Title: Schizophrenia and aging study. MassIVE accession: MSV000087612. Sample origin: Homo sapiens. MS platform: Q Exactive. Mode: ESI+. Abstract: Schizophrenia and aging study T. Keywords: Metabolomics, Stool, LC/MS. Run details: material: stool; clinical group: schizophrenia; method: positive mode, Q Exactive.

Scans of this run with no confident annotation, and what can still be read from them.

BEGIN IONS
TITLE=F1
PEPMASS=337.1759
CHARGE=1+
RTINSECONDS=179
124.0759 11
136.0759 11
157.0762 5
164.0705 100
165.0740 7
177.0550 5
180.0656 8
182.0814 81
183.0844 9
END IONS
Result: Likely formula C17H24N2O5 ([M+H]+, ion C17H25N2O5+). This scan alone may not settle the call. (p = 0.76).
Peak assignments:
182.0814 C9H12NO3+ (C8H13NO2 lost)
180.0656 C9H10NO3+ (C8H15NO2 lost)
177.0550 C10H9O3+ (C7H16N2O2 lost)
164.0705 C9H10NO2+ (C8H15NO3 lost)
157.0762 C10H9N2+ (C7H16O5 lost)
136.0759 C8H10NO+
124.0759 C7H10NO+

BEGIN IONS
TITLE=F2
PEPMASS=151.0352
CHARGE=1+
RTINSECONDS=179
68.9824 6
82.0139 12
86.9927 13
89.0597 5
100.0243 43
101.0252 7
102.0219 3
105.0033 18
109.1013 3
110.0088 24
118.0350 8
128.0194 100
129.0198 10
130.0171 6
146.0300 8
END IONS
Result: Likely magnesium adduct ion: MgC5H7N2O2+. (p = 0.79)

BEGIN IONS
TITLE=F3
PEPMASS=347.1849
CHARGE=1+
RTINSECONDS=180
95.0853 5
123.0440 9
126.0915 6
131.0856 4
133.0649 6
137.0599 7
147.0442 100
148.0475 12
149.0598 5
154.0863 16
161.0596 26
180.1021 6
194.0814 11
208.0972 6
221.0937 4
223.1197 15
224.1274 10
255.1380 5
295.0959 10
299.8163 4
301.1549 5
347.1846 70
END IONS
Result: Likely formula C20H26O5 ([M+H]+, ion C20H27O5+). (p = 0.78).
Peak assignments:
347.1846 precursor
255.1380 C17H19O2+ (C3H8O3 lost)
161.0596 C10H9O2+ (C10H18O3 lost)
149.0598 C9H9O2+ (C11H18O3 lost)
147.0442 C9H7O2+
137.0599 C8H9O2+
133.0649 C9H9O+
131.0856 C10H11+
123.0440 C7H7O2+
95.0853 C7H11+

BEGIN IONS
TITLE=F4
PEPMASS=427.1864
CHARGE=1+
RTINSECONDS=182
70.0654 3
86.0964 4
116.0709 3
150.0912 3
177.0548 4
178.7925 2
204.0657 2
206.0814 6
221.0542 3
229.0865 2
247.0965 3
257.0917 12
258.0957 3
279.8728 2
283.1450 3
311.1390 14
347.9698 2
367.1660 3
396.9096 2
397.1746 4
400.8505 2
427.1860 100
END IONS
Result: Tentative composition C23H27N2O6+. (p = 0.57).
Peak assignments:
427.1860 precursor
367.1660 C21H23N2O4+ (C2H4O2 lost)
311.1390 C18H19N2O3+ (C5H8O3 lost)
283.1450 C17H19N2O2+ (C6H8O4 lost)
257.0917 C14H13N2O3+ (C9H14O3 lost)
247.0965 C14H15O4+ (C9H12N2O2 lost)
229.0865 C14H13O3+ (C9H14N2O3 lost)
206.0814 C11H12NO3+
204.0657 C11H10NO3+
177.0548 C10H9O3+
150.0912 C9H12NO+
116.0709 C5H10NO2+
86.0964 C5H12N+
70.0654 C4H8N+

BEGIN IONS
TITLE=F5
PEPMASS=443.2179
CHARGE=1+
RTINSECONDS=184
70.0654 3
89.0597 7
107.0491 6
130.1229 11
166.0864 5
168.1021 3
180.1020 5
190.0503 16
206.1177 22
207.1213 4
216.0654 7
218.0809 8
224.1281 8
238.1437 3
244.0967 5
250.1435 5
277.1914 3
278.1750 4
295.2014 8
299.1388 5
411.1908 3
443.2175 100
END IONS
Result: Tentative composition C24H31N2O6+. This scan alone may not settle the call. (p = 0.79).
Peak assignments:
443.2175 precursor
411.1908 C23H27N2O5+ (CH4O lost)
299.1388 C17H19N2O3+ (C7H12O3 lost)
295.2014 C16H27N2O3+ (C8H4O3 lost)
278.1750 C16H24NO3+ (C8H7NO3 lost)
277.1914 C16H25N2O2+ (C8H6O4 lost)
250.1435 C14H20NO3+ (C10H11NO3 lost)
244.0967 C14H14NO3+ (C10H17NO3 lost)
238.1437 C13H20NO3+
224.1281 C12H18NO3+
218.0809 C12H12NO3+
216.0654 C12H10NO3+
206.1177 C12H16NO2+
190.0503 C10H8NO3+
180.1020 C10H14NO2+
168.1021 C9H14NO2+
166.0864 C9H12NO2+
130.1229 C7H16NO+
107.0491 C7H7O+
70.0654 C4H8N+

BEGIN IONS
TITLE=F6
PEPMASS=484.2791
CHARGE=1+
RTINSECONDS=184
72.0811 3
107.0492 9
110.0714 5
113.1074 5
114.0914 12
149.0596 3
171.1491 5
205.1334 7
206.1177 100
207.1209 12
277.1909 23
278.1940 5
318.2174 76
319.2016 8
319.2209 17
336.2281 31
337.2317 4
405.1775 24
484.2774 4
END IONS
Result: [M+H]+ of C27H37N3O5; best candidate, uncertain: CC(=O)NCCCCN(CCCNC(=O)CCc1ccc(O)cc1)C(=O)CCc1ccc(O)cc1. (p = 0.65).
Chance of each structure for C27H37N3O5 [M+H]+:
CC(=O)NCCCCN(CCCNC(=O)CCc1ccc(O)cc1)C(=O)CCc1ccc(O)cc1 0.65
other 0.35
Peak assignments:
484.2774 precursor
336.2281 C18H30N3O3+ (C9H8O2 lost)
319.2016 C18H27N2O3+ (C9H11NO2 lost)
318.2174 C18H28N3O2+ (C9H10O3 lost)
277.1909 C16H25N2O2+
206.1177 C12H16NO2+
205.1334 C12H17N2O+
171.1491 C9H19N2O+
114.0914 C6H12NO+
113.1074 C6H13N2+
110.0714 C5H8N3+
107.0492 C7H7O+

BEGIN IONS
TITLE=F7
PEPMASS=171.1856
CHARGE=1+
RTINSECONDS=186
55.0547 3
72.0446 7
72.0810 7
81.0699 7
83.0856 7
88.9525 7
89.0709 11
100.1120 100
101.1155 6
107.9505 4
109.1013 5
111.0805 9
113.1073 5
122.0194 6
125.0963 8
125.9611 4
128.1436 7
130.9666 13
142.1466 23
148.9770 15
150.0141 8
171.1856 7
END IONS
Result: Likely formula C10H22N2 ([M+H]+, ion C10H23N2+). (p = 0.86).
Chance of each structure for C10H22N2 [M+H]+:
N,N,N',N'-tetraethylethene-1,2-diamine, CCN(C=CN(CC)CC)CC 0.17
other 0.83
Peak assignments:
171.1856 precursor
128.1436 C8H18N+ (C2H5N lost)
113.1073 C6H13N2+ (C4H10 lost)
100.1120 C6H14N+ (C4H9N lost)
83.0856 C6H11+ (C4H12N2 lost)
81.0699 C6H9+ (C4H14N2 lost)
72.0810 C4H10N+ (C6H13N lost)

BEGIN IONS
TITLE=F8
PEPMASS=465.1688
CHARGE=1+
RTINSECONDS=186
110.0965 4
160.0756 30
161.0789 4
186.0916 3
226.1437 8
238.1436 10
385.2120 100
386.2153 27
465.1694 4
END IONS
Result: Mass differences fit SO3 to 385.2120. Candidate ion formulas, none certain: C22H29N2O7S+ (79% of fragment height). If right, neutral C22H28N2O7S, [M+H]+. Assuming C22H29N2O7S+: assigned ions: 385.2120 C22H29N2O4+, 238.1436 C13H20NO3+, 226.1437 C12H20NO3+, 160.0756 C10H10NO+, 110.0965 C7H12N+.

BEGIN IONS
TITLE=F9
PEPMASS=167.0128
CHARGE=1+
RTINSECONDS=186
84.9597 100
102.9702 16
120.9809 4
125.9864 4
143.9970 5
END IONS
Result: Likely inorganic or metal-containing ion. (p = 0.80)

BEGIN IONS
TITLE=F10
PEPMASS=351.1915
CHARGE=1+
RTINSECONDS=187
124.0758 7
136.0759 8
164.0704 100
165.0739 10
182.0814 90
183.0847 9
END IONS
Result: Tentative composition C18H27N2O5+. Another ion of the same compound would help confirm this. (p = 0.54).
Peak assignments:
182.0814 C9H12NO3+ (C9H15NO2 lost)
164.0704 C9H10NO2+ (C9H17NO3 lost)
136.0759 C8H10NO+
124.0758 C7H10NO+

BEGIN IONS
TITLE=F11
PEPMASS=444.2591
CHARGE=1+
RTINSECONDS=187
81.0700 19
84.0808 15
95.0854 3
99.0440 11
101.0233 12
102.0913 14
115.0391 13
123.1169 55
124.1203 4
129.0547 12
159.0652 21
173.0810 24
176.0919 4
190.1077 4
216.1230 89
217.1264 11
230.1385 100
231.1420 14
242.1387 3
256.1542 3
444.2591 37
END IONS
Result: Tentative composition C22H38NO8+. (p = 0.69).
Chance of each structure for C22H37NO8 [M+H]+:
CCOC(=O)CCC(=O)OCCN1C(C)(C)CC(OC(=O)CCC(=O)OC)CC1(C)C (in silico) 0.12
other 0.88
Peak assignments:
444.2591 precursor
230.1385 C11H20NO4+
216.1230 C10H18NO4+
190.1077 C8H16NO4+
173.0810 C8H13O4+
159.0652 C7H11O4+
129.0547 C6H9O3+
123.1169 C9H15+
115.0391 C5H7O3+
102.0913 C5H12NO+
101.0233 C4H5O3+
99.0440 C5H7O2+
84.0808 C5H10N+
81.0700 C6H9+

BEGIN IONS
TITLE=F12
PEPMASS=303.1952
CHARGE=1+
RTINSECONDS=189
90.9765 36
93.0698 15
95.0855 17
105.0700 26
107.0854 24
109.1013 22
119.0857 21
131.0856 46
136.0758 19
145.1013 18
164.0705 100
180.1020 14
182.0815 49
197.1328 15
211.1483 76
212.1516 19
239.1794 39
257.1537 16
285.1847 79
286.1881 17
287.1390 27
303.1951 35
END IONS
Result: Mass differences fit H2O to 285.1847, C2H6O to 257.1537, CH2O2 + H2O to 239.1794. Low-mass fragments fit 145.1013 C11H13+, 131.0856 C10H11+, 119.0857 C9H11+, 109.1013 C8H13+, 107.0854 C8H11+, 105.0700 C8H9+, 95.0855 C7H11+, 93.0698 C7H9+.

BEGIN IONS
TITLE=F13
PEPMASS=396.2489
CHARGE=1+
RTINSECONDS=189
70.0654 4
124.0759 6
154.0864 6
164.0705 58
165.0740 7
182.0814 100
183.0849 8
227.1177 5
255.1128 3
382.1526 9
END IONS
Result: Low-mass fragments fit 154.0864 C8H12NO2+, 124.0759 C7H10NO+. Candidate ion formulas, none certain: C20H34N3O5+ (81% of fragment height).

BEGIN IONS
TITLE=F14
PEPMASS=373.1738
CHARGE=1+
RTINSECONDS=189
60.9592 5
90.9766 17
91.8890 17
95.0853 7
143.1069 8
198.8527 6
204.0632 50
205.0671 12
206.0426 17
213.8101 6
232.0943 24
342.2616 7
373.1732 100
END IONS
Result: Low-mass fragments fit 143.1069 C8H15O2+, 95.0853 C7H11+.

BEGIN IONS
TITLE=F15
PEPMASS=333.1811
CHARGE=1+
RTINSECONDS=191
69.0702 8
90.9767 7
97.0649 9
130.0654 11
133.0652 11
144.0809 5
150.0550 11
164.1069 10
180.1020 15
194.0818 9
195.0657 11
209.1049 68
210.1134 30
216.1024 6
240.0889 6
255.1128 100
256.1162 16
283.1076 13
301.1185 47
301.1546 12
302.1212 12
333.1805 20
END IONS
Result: Mass differences fit CH4O to 301.1546. Low-mass fragments fit 164.1069 C10H14NO+, 144.0809 C10H10N+, 130.0654 C9H8N+, 97.0649 C6H9O+, 69.0702 C5H9+.

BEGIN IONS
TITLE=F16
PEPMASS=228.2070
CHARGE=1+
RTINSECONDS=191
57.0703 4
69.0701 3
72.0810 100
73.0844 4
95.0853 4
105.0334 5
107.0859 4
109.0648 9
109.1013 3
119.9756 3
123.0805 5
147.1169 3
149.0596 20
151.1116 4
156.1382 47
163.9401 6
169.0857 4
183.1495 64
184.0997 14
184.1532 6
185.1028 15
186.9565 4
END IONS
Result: Tentative composition C12H26N3O+. (p = 0.51).
Peak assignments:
183.1495 C10H19N2O+ (C2H7N lost)
156.1382 C9H18NO+ (C3H8N2 lost)
123.0805 C8H11O+ (C4H15N3 lost)
109.0648 C7H9O+ (C5H17N3 lost)
107.0859 C8H11+ (C4H15N3O lost)
105.0334 C7H5O+ (C5H21N3 lost)
95.0853 C7H11+ (C5H15N3O lost)
72.0810 C4H10N+ (C8H16N2O lost)
57.0703 C4H9+ (C8H17N3O lost)

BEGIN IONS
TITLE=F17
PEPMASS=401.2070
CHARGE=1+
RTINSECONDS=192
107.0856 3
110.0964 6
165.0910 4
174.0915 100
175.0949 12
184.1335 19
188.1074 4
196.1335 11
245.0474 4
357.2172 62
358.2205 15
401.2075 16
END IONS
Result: [M+H]+ of C22H28N2O5; best candidate, uncertain: CCC1CN2CCc3c([nH]c4cccc(OC)c34)C2CC1C(C(=O)O)C(=O)OC. (p = 0.67).
Chance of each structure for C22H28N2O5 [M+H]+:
CCC1CN2CCc3c([nH]c4cccc(OC)c34)C2CC1C(C(=O)O)C(=O)OC 0.67
CCC1CN2C(C(=O)O)Cc3c([nH]c4cccc(OC)c34)C2CC1CC(=O)OC 0.06
other 0.27
Peak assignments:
401.2075 precursor
357.2172 C21H29N2O3+ (CO2 lost)
196.1335 C11H18NO2+
184.1335 C10H18NO2+
174.0915 C11H12NO+
165.0910 C10H13O2+
110.0964 C7H12N+

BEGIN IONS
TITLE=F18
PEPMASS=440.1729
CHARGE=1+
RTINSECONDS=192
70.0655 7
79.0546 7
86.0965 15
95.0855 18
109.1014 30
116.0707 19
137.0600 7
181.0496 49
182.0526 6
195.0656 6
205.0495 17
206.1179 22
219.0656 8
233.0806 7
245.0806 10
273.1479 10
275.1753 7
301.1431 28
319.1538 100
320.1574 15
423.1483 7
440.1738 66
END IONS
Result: Tentative composition C21H30NO7S+. (p = 0.69).
Peak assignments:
440.1738 precursor
423.1483 C21H27O7S+ (NH3 lost)
319.1538 C18H23O5+ (C3H7NO2S lost)
301.1431 C18H21O4+ (C3H9NO3S lost)
273.1479 C17H21O3+ (C4H9NO4S lost)
245.0806 C14H13O4+ (C7H17NO3S lost)
233.0806 C13H13O4+
219.0656 C12H11O4+
206.1179 C12H16NO2+
205.0495 C11H9O4+
195.0656 C10H11O4+
181.0496 C9H9O4+
137.0600 C8H9O2+
116.0707 C5H10NO2+
109.1014 C8H13+
95.0855 C7H11+
86.0965 C5H12N+
79.0546 C6H7+
70.0655 C4H8N+

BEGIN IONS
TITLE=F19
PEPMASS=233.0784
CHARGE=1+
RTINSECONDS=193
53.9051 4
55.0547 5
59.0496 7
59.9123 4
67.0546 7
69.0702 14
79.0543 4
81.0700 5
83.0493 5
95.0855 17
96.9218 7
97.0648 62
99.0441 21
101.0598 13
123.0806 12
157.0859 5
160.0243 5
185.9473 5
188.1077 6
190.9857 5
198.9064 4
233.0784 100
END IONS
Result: Tentative composition C11H14NaO4+. This scan alone may not settle the call. (p = 0.72).
Peak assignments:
233.0784 precursor
157.0859 C8H13O3+ (C3HNaO lost)
123.0806 C8H11O+ (C3H3NaO3 lost)
101.0598 C5H9O2+ (C6H5NaO2 lost)
99.0441 C5H7O2+ (C6H7NaO2 lost)
97.0648 C6H9O+ (C5H5NaO3 lost)
95.0855 C7H11+ (C4H3NaO4 lost)
83.0493 C5H7O+ (C6H7NaO3 lost)
81.0700 C6H9+ (C5H5NaO4 lost)
79.0543 C6H7+ (C5H7NaO4 lost)
69.0702 C5H9+ (C6H5NaO4 lost)
67.0546 C5H7+ (C6H7NaO4 lost)
59.0496 C3H7O+ (C8H7NaO3 lost)
55.0547 C4H7+ (C7H7NaO4 lost)

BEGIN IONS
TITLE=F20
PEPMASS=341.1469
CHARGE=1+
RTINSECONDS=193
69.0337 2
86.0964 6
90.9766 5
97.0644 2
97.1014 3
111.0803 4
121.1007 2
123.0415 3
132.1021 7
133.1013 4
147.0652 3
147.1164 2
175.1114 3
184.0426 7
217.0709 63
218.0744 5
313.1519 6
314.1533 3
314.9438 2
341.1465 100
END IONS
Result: Tentative composition C17H22N2NaO4+. This scan alone may not settle the call. (p = 0.77).
Peak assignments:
341.1465 precursor
313.1519 C16H22N2NaO3+ (CO lost)
217.0709 C10H12NNaO3+•
175.1114 C12H15O+ (C5H7N2NaO3 lost)
147.0652 C6H11O4+ (C11H11N2Na lost)
133.1013 C10H13+
132.1021 C6H14NO2+
123.0415 C5H8NaO2+
111.0803 C7H11O+
97.1014 C7H13+
86.0964 C5H12N+

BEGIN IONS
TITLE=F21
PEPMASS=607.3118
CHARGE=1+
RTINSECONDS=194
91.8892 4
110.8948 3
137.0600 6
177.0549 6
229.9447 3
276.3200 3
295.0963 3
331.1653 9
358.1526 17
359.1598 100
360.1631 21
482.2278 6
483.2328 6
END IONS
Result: Likely formula C33H42N4O7 ([M+H]+, ion C33H43N4O7+). Class: Tetrapyrroles and derivatives. This scan alone may not settle the call. (p = 0.86).
Peak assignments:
482.2278 C26H32N3O6+ (C7H11NO lost)
359.1598 C19H23N2O5+
358.1526 C19H22N2O5+•
331.1653 C18H23N2O4+
177.0549 C10H9O3+
137.0600 C8H9O2+

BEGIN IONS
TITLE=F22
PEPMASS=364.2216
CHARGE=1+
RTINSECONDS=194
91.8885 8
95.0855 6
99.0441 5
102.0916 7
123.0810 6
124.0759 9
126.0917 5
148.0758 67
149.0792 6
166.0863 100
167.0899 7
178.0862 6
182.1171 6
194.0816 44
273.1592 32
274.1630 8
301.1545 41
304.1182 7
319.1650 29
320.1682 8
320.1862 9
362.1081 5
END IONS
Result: Mass differences fit C2H7N to 319.1650, C3H9NO2 to 273.1592. Low-mass fragments fit 166.0863 C9H12NO2+, 124.0759 C7H10NO+, 123.0810 C8H11O+, 102.0916 C5H12NO+, 95.0855 C7H11+.
